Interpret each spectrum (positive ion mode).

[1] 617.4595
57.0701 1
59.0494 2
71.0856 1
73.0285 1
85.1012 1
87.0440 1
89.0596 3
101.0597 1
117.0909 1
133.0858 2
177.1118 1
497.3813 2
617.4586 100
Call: Main product ions: 497.3813 C27H54NaO6+, 59.0494 C3H7O+. C32H66NaO9+; most likely C32H66O9 as [M+Na]+. No structure assigned. Estimated probability 0.88. RT 8.7 min.
Structure candidates for C32H66O9 [M+Na]+, most likely first: CCCCCCCCCCCCCCCCOCCOCCOCCOCCOCCOCCOCCOCCO 0.49; CCCCCCCCCCCCCOCC(C)OCC(C)OCC(C)OCCOCCOCCOCCOCCO 0.03; other 0.48

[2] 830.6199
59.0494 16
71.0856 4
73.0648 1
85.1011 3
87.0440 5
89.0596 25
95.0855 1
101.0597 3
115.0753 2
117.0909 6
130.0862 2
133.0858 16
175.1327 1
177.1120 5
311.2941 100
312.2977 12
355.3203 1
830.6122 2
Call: [M+NH4]+ of C42H84O14; probably CCCCCCCCCCCCCCCCCC(=O)OCCOCCOCCOCCOCCOCCOCCOCCOCCOCCOCCOCCO or a near isomer. Class: Fatty Acyls. Estimated probability 0.72. RT 8.9 min.
Structure candidates for C42H84O14 [M+NH4]+, most likely first: CCCCCCCCCCCCCCCCCC(=O)OCCOCCOCCOCCOCCOCCOCCOCCOCCOCCOCCOCCO 0.72; other 0.28

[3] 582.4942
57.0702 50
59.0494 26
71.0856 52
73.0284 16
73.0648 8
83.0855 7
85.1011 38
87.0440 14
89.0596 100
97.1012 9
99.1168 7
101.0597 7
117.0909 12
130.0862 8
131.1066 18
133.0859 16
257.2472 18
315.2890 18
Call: C31H68NO8+; most likely C31H64O8 as [M+NH4]+. No structure assigned. Class: Organooxygen compounds. Estimated probability 0.98. RT 8.8 min.
Structure candidates for C31H64O8 [M+NH4]+, most likely first: CCCCCCCCCCCCOCC(C)OCC(C)OCC(C)OCC(C)OCC(C)OCCOCCO 0.09; CCCCCCCCCCCCCOCC(C)OCC(C)OCC(C)OCC(C)OCCOCCOCCO 0.04; other 0.87

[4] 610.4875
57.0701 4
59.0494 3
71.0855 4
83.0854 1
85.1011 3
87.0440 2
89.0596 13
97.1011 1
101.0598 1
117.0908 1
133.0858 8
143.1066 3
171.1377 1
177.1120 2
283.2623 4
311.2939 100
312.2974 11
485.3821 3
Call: [M+NH4]+ of C32H64O9; a weak lead is CCCCCCCCCCCCCCCCCC(=O)OCCOCCOCCOCCOCCOCCOCCO or something close to it. Estimated probability 0.68. RT 9.0 min.
Structure candidates for C32H64O9 [M+NH4]+, most likely first: CCCCCCCCCCCCCCCCCC(=O)OCCOCCOCCOCCOCCOCCOCCO 0.68; other 0.32

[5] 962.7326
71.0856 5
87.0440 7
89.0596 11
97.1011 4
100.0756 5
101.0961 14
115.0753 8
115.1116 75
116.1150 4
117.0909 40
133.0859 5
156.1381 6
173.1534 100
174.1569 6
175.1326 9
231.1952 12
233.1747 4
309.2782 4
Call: Assigned ions: 173.1534 C10H21O2+, 115.1116 C7H15O+. Ion formula probably C49H104NO16+. Estimated probability 0.50. RT 9.0 min.
Structure candidates for C49H100O16 [M+NH4]+, most likely first: CCCCOCC(C)OCC(C)OCC(C)OCC(C)OCC(C)OCC(C)OCC(C)OCC(C)OCC(C)OCC(C)OCC(C)OCC(C)OCC(C)OCC(C)OCC(C)O (in silico) 0.13; other 0.87

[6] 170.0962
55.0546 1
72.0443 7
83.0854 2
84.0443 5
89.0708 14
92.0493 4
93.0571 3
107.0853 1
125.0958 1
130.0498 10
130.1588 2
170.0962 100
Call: Mass differences fit C6H6 to 92.0493. Composition C12H12N+; not identified further. RT 9.0 min.

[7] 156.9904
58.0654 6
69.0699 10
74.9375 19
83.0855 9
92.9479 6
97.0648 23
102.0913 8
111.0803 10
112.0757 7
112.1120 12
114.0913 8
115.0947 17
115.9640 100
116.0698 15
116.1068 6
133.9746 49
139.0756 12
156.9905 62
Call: Likely inorganic or metal-containing ion. This scan alone may not settle the call. Estimated probability 0.78. RT 8.9 min.

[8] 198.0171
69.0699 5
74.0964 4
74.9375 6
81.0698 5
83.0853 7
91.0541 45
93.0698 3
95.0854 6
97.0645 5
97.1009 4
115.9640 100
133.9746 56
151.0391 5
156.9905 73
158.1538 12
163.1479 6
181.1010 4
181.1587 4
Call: Unassigned. RT 9.0 min.

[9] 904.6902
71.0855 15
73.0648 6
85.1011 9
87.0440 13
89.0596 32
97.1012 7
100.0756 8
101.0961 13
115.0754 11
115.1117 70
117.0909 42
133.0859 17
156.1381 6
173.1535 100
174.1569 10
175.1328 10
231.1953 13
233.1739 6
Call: Ion formula probably C46H98NO15+. Estimated probability 0.66. RT 8.8 min.
Structure candidates for C46H94O15 [M+NH4]+, most likely first: CCCCOCC(C)OCC(C)OCC(C)OCC(C)OCC(C)OCC(C)OCC(C)OCC(C)OCC(C)OCC(C)OCC(C)OCC(C)OCC(C)OCC(C)O 0.43; CCCCOC(C)COC(C)COC(C)COC(C)COC(C)COC(C)COC(C)COC(C)COC(C)COC(C)COC(C)COC(C)COC(C)COC(C)CO 0.09; other 0.48

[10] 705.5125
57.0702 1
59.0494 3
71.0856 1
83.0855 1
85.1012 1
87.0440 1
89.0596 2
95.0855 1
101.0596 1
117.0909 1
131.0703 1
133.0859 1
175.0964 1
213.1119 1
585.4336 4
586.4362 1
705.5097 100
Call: C36H74NaO11+; most likely C36H74O11 as [M+Na]+. No structure assigned. This ion alone may not settle the call. Estimated probability 0.83. RT 8.7 min.

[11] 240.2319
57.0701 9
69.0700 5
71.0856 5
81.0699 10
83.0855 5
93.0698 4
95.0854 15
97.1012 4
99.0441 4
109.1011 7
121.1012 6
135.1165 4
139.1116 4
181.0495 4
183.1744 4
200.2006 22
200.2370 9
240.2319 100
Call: Ion formula probably C15H30NO+. Estimated probability 0.81. RT 8.8 min.

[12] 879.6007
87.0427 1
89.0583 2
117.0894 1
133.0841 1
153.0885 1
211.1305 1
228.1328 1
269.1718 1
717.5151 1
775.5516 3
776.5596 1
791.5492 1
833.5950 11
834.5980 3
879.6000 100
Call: Mass differences fit CH2O2 to 833.5950. C44H88NaO15+; most likely C44H88O15 as [M+Na]+. No structure assigned. This ion alone may not settle the call. Estimated probability 0.82. RT 8.8 min.

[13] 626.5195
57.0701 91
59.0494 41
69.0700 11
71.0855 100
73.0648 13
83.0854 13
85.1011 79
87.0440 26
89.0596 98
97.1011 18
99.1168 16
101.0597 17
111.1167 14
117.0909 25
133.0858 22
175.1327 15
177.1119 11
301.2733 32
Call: Fragment formulas: 301.2733 C18H37O3+, 87.0440 C4H7O2+, 85.1011 C6H13+, 71.0855 C5H11+, 59.0494 C3H7O+, 57.0701 C4H9+. [M+NH4]+ of C33H68O9; a weak lead is CCCCCCCCCCCCCCOCC(C)OCC(C)OCC(C)OCCOCCOCCOCCOCCO or something close to it. Estimated probability 0.51. RT 8.7 min.

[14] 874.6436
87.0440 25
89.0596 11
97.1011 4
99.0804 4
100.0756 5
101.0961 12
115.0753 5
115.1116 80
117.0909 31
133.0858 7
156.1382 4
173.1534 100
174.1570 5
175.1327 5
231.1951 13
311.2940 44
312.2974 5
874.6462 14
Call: Ion formula probably C44H92NO15+. Estimated probability 0.67. RT 8.8 min.
Structure candidates for C44H88O15 [M+NH4]+, most likely first: CCCCCCCCCCCCCCCCCC(=O)OCCOCCOCCOCCOCCOCCOCCOCCOCCOCCOCCOCCOCCO (in silico) 0.20; other 0.80

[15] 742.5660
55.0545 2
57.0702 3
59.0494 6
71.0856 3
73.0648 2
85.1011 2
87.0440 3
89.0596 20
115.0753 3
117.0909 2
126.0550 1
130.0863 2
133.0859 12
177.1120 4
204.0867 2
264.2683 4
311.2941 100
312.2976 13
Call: [M+NH4]+ of C38H76O12; a weak lead is CCCCCCCCCCCCCCCCCC(=O)OCCOCCOCCOCCOCCOCCOCCOCCOCCOCCO or something close to it. Class: Fatty Acyls. Estimated probability 0.67. RT 8.9 min.
Structure candidates for C38H76O12 [M+NH4]+, most likely first: CCCCCCCCCCCCCCCCCC(=O)OCCOCCOCCOCCOCCOCCOCCOCCOCCOCCO 0.67; other 0.33

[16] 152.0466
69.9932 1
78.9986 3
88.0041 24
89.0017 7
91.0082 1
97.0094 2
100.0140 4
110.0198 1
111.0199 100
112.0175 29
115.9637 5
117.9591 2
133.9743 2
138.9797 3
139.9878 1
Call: Candidate ion formulas, none certain: C4H11NO3P+ (score 0.12, explains 26%). RT 8.9 min.

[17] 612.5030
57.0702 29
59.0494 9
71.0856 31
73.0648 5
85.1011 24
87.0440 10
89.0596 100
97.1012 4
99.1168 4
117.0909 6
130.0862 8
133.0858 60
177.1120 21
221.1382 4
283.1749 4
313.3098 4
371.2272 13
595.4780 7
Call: Fragments: 371.2272 C16H35O9+, 87.0440 C4H7O2+, 85.1011 C6H13+, 71.0856 C5H11+, 59.0494 C3H7O+, 57.0702 C4H9+. [M+NH4]+ of C32H66O9; a weak lead is CCCCCCCCCCCCCCCCOCCOCCOCCOCCOCCOCCOCCOCCO or something close to it. Estimated probability 0.69. RT 8.7 min.
Structure candidates for C32H66O9 [M+NH4]+, most likely first: CCCCCCCCCCCCCCCCOCCOCCOCCOCCOCCOCCOCCOCCO 0.69; other 0.31

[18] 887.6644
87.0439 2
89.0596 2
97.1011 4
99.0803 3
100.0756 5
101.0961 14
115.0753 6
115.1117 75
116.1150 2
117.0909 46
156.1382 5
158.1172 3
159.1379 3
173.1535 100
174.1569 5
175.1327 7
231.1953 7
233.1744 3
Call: Ion formula probably C46H95O15+. This ion alone may not settle the call. Estimated probability 0.56. RT 8.6 min.

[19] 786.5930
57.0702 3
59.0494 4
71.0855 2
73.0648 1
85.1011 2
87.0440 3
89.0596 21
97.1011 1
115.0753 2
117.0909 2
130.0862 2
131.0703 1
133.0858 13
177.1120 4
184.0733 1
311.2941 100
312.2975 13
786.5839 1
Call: [M+NH4]+ of C40H80O13; a weak lead is CCCCCCCCCCCCCCCCCC(=O)OCCOCCOCCOCCOCCOCCOCCOCCOCCOCCOCCO or something close to it. Estimated probability 0.68. RT 8.9 min.
Structure candidates for C40H80O13 [M+NH4]+, most likely first: CCCCCCCCCCCCCCCCCC(=O)OCCOCCOCCOCCOCCOCCOCCOCCOCCOCCOCCO 0.68; other 0.32

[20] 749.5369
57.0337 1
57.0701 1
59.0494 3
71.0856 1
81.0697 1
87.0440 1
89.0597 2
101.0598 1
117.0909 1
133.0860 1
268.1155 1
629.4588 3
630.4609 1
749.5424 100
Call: C38H78NaO12+; most likely C38H78O12 as [M+Na]+. No structure assigned. This ion alone may not settle the call. Estimated probability 0.75. RT 8.6 min.

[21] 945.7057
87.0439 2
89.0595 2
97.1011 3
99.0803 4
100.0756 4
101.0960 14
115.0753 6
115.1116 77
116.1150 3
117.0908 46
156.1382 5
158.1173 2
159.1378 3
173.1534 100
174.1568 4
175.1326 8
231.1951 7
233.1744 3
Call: Small ions: 173.1534 C10H21O2+, 117.0908 C6H13O2+, 115.1116 C7H15O+, 115.0753 C6H11O2+, 101.0960 C6H13O+. RT 8.8 min.

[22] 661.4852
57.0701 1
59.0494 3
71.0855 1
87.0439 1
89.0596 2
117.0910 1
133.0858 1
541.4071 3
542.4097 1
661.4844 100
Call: Ion formula probably C34H70NaO10+. Estimated probability 0.54. RT 8.7 min.

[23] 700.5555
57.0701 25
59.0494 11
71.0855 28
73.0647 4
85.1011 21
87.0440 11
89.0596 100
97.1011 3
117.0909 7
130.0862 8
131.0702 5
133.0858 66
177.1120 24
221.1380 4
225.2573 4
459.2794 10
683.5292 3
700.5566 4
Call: [M+NH4]+ of C36H74O11; a weak lead is CCCCCCCCCCCCCCCCOCCOCCOCCOCCOCCOCCOCCOCCOCCOCCO or something close to it. Estimated probability 0.52. RT 8.6 min.
Structure candidates for C36H74O11 [M+NH4]+, most likely first: CCCCCCCCCCCCCCCCOCCOCCOCCOCCOCCOCCOCCOCCOCCOCCO 0.40; other 0.60

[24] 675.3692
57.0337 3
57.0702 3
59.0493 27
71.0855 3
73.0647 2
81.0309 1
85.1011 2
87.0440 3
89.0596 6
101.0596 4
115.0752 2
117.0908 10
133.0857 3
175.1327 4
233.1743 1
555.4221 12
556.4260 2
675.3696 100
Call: Ion formula probably C33H51N6O9+. The call may need more than this one scan. Estimated probability 0.69. RT 9.0 min.

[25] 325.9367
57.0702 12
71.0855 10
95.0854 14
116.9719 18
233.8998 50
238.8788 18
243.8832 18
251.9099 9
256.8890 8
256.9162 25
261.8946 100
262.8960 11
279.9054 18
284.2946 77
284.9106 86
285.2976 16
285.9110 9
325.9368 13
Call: Likely inorganic or metal-containing ion. Estimated probability 0.80. RT 8.9 min.

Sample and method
Source given for the study: built environment
Acquired on: Q Exactive
Preparation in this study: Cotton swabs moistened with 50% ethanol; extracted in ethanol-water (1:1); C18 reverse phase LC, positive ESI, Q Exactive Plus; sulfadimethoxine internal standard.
Method: C18 positive ESI Q Exactive Plus
Setting: office building
Extract: 50% ethanol
Material: metal surface swab
Surface location: stair_handrail
Dataset: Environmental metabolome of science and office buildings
